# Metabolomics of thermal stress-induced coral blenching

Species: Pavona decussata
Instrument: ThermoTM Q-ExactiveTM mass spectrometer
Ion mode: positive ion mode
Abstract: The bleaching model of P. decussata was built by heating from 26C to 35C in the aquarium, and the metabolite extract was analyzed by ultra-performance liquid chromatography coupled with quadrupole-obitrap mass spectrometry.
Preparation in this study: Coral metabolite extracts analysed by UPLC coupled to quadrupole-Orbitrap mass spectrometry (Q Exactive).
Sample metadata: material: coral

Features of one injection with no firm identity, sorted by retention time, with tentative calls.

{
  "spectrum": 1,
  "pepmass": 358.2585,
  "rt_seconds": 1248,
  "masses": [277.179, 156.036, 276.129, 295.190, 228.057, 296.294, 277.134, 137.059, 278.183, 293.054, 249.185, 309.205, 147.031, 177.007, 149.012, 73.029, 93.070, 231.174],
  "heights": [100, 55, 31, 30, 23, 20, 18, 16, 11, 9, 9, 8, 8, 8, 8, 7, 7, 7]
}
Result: Likely formula C19H32O5 ([M+NH4]+, ion C19H36NO5+).

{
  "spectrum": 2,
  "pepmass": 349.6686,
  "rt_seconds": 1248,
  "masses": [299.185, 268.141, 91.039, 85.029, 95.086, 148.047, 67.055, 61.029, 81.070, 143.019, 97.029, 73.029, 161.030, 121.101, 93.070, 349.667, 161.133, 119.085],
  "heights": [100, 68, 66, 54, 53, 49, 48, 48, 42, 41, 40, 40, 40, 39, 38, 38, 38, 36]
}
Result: Small ions: 121.101 C9H13+, 119.085 C9H11+, 97.029 C5H5O2+, 95.086 C7H11+, 93.070 C7H9+, 91.039 C3H7O3+, 85.029 C4H5O2+, 81.070 C6H9+, 73.029 C3H5O2+, 67.055 C5H7+, 61.029 C2H5O2+.

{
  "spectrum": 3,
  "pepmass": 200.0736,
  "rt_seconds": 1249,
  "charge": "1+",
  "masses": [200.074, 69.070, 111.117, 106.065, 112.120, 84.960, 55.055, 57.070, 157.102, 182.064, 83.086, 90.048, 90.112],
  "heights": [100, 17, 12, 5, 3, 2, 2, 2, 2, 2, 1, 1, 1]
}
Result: Small ions: 106.065 C7H8N+, 83.086 C6H11+, 69.070 C5H9+, 57.070 C4H9+, 55.055 C4H7+.
